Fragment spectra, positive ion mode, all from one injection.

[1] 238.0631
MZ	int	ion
89.0597	4
125.0153	19	C7H6Cl+
163.0309	4
179.0622	16	C11H12Cl+
185.0599	6
186.0676	16
193.0416	100	C11H10ClO+
194.0450	11
198.1127	10
207.0572	18
220.0888	22
221.0365	98	C12H10ClO2+
222.0397	12
238.0630	26	precursor
Which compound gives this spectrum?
The ion is C12H13ClNO2+. A better scan would help confirm this. (p = 0.93). Retention 2.1 min.

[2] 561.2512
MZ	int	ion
84.0443	20	C4H6NO+
86.0964	62	C5H12N+
87.0552	28	C3H7N2O+
102.0550	61	C4H8NO2+
132.1019	59	C6H14NO2+
189.1236	25	C8H17N2O3+
199.0717	22
216.0982	54	C8H14N3O4+
226.0822	34	C9H12N3O4+
227.0670	16
244.0929	100	C9H14N3O5+
300.1555	29	C13H22N3O5+
318.1656	22	C13H24N3O6+
373.1347	48	C14H21N4O8+
What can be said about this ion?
Best ion formula, uncertain: C22H37N6O11+. (p = 0.51). Retention 2.1 min.

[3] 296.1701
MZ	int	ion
57.0702	20	C4H9+
67.0544	19	C5H7+
71.0856	20	C5H11+
81.0699	29	C6H9+
95.0856	35	C7H11+
109.1012	19	C8H13+
120.0808	55
136.0758	21
166.0862	44	C9H12NO2+
232.9278	28
244.8860	26
256.2635	100
272.8812	22
279.2319	36
Best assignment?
Best ion formula, uncertain: C12H26NO7+. The call may need more than this one scan. (p = 0.69). Retention 2.1 min.

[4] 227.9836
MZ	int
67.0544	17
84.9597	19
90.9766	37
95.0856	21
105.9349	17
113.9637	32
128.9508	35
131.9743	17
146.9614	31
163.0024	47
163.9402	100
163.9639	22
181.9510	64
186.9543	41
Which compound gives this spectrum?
Reads as inorganic or metal-containing ion. (p = 0.80). Retention 2.1 min.

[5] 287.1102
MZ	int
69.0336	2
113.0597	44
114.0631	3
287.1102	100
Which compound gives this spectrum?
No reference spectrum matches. Tentative formulas, best first: C17H19O2S+ 0.37; C11H20NaO7+ 0.21. Small ions: 113.0597 C6H9O2+, 69.0336 C4H5O+. Retention 2.1 min.

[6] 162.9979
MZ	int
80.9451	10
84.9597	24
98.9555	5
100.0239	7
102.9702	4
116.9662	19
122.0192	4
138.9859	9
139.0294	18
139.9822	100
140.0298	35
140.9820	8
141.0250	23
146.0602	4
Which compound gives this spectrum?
Reads as inorganic or metal-containing ion. (p = 0.80). Retention 2.2 min.

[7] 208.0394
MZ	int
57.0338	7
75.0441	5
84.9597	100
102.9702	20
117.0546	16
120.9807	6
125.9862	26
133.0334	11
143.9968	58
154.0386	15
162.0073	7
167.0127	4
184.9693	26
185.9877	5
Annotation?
Likely calcium adduct ion: CaC7H10N3O2+. (p = 0.66). Retention 2.2 min.

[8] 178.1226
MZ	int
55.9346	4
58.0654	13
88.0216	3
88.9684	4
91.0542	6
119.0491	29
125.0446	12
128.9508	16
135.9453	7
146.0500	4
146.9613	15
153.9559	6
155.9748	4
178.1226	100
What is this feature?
Tentatively trimethyl(phenacyl)azanium, C[N+](C)(C)CC(=O)c1ccccc1 (C11H16NO, [M]+). Retention 2.2 min.

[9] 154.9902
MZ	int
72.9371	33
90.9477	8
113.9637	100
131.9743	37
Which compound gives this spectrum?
Reads as inorganic or metal-containing ion. (p = 0.80). Retention 2.2 min.

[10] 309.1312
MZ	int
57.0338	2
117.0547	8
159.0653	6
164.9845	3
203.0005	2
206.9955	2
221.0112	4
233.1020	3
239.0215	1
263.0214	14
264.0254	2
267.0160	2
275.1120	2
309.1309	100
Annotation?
Best ion formula, uncertain: C14H22NaO6+. This ion alone may not settle the call. Retention 2.2 min.

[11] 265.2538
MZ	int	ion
69.0700	31	C5H9+
81.0700	34	C6H9+
83.0855	34	C6H11+
95.0856	37	C7H11+
97.1013	31	C7H13+
109.1012	24	C8H13+
121.1013	23	C9H13+
135.1169	23	C10H15+
149.1326	16	C11H17+
198.0507	91
224.0296	29
242.0409	20
247.2422	37	C18H31+
265.2527	100	precursor
Best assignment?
The ion is C18H33O+. (p = 1.00). Retention 2.3 min.

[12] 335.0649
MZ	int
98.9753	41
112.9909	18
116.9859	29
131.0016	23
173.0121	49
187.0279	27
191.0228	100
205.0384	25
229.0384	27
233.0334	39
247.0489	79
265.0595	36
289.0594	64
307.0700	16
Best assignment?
Reads as metal adduct ion. (p = 0.75). Retention 2.3 min.

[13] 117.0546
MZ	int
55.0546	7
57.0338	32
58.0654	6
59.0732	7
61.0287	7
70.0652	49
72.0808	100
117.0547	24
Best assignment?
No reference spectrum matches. Formula: undetermined. Precursor loses C2H4O2 to 57.0338. Small ions: 61.0287 C2H5O2+, 57.0338 C3H5O+, 55.0546 C4H7+. Retention 2.3 min.

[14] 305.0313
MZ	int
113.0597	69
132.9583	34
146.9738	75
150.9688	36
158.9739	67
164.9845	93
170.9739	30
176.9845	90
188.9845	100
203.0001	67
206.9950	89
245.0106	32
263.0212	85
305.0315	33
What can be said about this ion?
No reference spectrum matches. Tentative formulas, best first: C11H13O8S+ 0.15. Precursor loses C2H2O to 263.0212, C2H4O2 to 245.0106, C6H10O4 to 158.9739. Small ions: 113.0597 C6H9O2+. Retention 2.3 min.

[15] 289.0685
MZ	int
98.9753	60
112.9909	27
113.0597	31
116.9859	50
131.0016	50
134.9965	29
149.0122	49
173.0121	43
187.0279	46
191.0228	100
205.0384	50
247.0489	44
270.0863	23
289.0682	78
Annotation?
Best ion formula, uncertain: C10H18KO7+. This ion alone may not settle the call. Some main peaks are unassigned, so the spectrum may be mixed. Retention 2.3 min.

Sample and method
Acquired on: Q Exactive
Study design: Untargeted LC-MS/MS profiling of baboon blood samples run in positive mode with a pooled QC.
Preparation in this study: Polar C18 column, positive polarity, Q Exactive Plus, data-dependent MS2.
Run type: pooled QC
Method: Polar C18, positive polarity, Q Exactive Plus, ddMS2
Project: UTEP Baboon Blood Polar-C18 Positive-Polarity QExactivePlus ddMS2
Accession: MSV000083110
